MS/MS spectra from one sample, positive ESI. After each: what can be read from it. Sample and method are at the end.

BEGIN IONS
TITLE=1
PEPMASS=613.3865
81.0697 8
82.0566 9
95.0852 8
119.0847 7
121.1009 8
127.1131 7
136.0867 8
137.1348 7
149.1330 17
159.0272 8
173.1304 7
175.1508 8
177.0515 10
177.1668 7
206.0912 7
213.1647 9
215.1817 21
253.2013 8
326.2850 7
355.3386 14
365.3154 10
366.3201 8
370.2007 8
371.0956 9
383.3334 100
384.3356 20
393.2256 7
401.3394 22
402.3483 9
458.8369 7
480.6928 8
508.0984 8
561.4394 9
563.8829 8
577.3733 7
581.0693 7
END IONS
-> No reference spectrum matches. No confident formula. Small ions: 149.1330 C11H17+, 127.1131 C8H15O+, 121.1009 C9H13+, 95.0852 C7H11+, 81.0697 C6H9+. tR 277 s.

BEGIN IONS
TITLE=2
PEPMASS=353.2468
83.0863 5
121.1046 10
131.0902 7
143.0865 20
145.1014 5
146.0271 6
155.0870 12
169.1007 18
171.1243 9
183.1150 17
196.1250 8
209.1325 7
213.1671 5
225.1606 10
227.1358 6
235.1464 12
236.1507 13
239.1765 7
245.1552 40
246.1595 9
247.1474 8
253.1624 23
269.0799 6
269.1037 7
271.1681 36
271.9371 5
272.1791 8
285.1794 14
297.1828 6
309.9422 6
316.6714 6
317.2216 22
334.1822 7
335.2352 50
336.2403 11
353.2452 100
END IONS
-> Tentative composition C24H33O2+. May be an in-source fragment. tR 254 s.

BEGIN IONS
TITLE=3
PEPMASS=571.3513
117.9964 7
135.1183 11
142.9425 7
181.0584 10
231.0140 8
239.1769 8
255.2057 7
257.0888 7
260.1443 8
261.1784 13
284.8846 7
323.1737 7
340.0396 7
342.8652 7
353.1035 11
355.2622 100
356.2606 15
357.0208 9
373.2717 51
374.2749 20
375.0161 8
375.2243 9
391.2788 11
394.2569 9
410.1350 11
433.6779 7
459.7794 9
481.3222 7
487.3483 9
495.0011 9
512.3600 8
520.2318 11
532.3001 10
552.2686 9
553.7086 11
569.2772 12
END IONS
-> Tentative composition C30H51O10+. Much of the strong signal is not assigned to this ion. tR 249 s.

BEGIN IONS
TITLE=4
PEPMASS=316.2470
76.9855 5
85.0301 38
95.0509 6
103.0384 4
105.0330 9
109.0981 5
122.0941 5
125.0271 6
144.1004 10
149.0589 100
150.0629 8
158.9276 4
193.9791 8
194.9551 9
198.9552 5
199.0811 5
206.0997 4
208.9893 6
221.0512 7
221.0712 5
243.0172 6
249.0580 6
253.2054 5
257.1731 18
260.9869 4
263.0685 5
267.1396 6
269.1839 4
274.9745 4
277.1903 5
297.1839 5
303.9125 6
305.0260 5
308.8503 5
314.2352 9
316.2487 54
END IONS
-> Ion formula C17H34NO4+; adduct and structure open. This scan alone may not settle the call. (p = 0.97). tR 258 s.
Fragment ions: 103.0384 = C4H7O3+; 105.0330 = C7H5O+; 149.0589 = C9H9O2+; 257.1731 = C14H25O4+ (loss of C3H9N); 316.2487 = precursor

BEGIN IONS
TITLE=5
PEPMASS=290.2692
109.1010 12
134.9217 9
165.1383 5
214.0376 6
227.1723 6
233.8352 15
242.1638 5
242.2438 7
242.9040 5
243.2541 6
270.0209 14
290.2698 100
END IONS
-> Tentative composition C16H36NO3+. This scan alone may not settle the call. tR 281 s.

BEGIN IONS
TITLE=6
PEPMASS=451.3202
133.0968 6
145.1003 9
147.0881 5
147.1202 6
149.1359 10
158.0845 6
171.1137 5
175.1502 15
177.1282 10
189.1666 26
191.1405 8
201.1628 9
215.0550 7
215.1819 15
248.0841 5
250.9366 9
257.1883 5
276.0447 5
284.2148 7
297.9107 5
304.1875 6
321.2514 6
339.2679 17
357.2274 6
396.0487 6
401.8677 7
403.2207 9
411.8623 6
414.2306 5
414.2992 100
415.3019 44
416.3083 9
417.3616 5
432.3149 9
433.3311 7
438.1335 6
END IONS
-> Tentative composition C25H43N2O5+. This scan alone may not settle the call. Much of the strong signal is not assigned to this ion. tR 282 s.

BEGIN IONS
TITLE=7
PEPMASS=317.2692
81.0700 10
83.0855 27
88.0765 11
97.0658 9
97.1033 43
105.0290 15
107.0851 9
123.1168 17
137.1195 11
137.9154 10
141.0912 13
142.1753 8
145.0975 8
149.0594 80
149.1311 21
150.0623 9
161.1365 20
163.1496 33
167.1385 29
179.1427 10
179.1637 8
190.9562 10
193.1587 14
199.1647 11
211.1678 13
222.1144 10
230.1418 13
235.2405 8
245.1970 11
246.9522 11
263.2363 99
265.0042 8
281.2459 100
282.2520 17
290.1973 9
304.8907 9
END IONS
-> Ion formula C18H37O4+; adduct and structure open. tR 284 s.

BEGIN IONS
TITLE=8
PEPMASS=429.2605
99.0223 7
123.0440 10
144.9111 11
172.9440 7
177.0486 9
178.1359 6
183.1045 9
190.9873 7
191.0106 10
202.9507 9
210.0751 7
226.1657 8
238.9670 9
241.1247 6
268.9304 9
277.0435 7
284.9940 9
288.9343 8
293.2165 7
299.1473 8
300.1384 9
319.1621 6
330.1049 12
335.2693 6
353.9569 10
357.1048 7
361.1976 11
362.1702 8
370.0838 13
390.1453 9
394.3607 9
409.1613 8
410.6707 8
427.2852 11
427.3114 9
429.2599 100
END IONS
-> Tentative composition C24H38NaO5+. This scan alone may not settle the call. tR 255 s.

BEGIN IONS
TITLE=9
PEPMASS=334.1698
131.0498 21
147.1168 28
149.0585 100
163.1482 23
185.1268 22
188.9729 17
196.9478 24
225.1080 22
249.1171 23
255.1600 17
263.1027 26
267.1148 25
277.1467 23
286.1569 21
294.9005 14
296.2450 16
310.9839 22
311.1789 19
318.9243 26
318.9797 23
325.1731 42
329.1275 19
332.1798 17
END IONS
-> [M+H]+ of C18H24ClN3O; a weak lead is Tebufenpyrad, CCc1nn(C)c(C(=O)NCc2ccc(C(C)(C)C)cc2)c1Cl or something close to it. tR 259 s.

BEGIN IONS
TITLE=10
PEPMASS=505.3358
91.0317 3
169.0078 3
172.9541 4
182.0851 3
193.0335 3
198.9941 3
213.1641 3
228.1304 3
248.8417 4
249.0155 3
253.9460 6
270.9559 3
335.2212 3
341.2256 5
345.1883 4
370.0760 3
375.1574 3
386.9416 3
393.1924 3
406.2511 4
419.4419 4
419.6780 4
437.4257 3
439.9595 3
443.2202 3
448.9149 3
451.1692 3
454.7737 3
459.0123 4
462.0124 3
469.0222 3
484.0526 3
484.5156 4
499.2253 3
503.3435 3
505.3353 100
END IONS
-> Tentative composition C24H50NaO9+. This ion alone may not settle the call. tR 256 s.

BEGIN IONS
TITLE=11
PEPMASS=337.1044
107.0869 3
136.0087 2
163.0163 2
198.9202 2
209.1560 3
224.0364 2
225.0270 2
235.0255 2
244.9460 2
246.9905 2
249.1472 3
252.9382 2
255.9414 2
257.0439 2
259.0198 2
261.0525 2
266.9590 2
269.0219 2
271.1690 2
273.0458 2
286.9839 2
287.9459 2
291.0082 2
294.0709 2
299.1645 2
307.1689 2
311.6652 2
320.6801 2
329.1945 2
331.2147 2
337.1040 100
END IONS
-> Ion formula C18H18NaO5+; adduct and structure open. This ion alone may not settle the call. tR 283 s.

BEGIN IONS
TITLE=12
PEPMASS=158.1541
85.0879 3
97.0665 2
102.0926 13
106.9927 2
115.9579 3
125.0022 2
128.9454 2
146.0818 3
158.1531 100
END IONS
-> Ion C9H20NO+, likely [M+H]+ of C9H19NO; structure open. (p = 0.86). tR 250 s.
Fragment ions: 102.0926 = C5H12NO+ (loss of C4H8); 158.1531 = precursor

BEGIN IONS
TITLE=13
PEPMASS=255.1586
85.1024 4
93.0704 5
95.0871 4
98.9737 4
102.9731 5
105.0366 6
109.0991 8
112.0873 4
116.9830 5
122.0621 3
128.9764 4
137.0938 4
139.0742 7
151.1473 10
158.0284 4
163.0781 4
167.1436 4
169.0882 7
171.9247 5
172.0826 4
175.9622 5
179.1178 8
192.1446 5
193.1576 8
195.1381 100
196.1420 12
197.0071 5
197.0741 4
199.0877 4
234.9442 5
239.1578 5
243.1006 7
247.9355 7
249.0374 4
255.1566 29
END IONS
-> Ion formula C12H24NaO4+; adduct and structure open. This scan alone may not settle the call. (p = 0.93). tR 260 s.
Fragment ions: 93.0704 = C7H9+; 151.1473 = C11H19+; 167.1436 = C11H19O+ (loss of CH5NaO3); 193.1576 = C11H22NaO+ (loss of CH2O3); 195.1381 = C12H19O2+ (loss of H5NaO2); 255.1566 = precursor

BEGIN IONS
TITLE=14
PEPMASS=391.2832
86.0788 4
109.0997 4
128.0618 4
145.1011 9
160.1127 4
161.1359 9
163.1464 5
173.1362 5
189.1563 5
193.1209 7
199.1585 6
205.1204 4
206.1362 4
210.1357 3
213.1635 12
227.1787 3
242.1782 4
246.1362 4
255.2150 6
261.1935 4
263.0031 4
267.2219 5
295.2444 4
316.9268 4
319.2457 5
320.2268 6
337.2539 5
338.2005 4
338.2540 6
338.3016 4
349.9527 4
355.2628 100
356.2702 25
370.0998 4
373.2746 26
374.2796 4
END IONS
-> Ion C24H39O4+, likely [M+H]+ of C24H38O4; structure open. (p = 0.90). tR 273 s.
Fragment ions: 145.1011 = C11H13+; 193.1209 = C12H17O2+; 213.1635 = C16H21+; 295.2444 = C22H31+ (loss of C2H8O4); 337.2539 = C24H33O+ (loss of 3 H2O); 355.2628 = C24H35O2+ (loss of 2 H2O); 373.2746 = C24H37O3+ (loss of H2O)
Candidates for C24H38O4 [M+H]+, with the chance of each: 3a,7k-chenodeoxy-cholic-acid, CC(CCC(=O)O)C1CCC2C3C(=O)CC4CC(O)CCC4(C)C3CCC12C, p=4%; 7alpha-hydroxy-3-oxo-5beta-cholan-24-oate, CC(CCC(=O)O)C1CCC2C3C(O)CC4CC(=O)CCC4(C)C3CCC12C, p=3%; 3beta-Hydroxy-11-oxo-5beta-cholan-24-oic Acid, CC(CCC(=O)O)C1CCC2C3CCC4CC(O)CCC4(C)C3C(=O)CC12C, p=3%; none of these, p=90%

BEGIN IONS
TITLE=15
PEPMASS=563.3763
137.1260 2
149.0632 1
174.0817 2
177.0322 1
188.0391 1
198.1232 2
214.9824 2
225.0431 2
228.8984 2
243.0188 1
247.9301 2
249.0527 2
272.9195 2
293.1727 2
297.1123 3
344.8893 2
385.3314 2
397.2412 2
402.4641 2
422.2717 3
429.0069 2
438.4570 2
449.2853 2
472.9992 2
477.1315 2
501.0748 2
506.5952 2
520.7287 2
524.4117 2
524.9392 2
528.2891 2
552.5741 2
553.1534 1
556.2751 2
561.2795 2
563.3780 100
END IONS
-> Ion formula C27H56NaO10+; adduct and structure open. This ion alone may not settle the call. tR 275 s.

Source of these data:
Source: Homo sapiens
Instrument: impact
Preparation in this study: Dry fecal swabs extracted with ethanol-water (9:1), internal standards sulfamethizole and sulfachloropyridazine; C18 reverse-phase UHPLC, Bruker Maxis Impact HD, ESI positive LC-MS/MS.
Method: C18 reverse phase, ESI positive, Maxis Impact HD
Clinical group: healthy
Time: day 6
Material: feces
Extract: ethanol-water (9:1)
Dataset: Malawi Legume Study
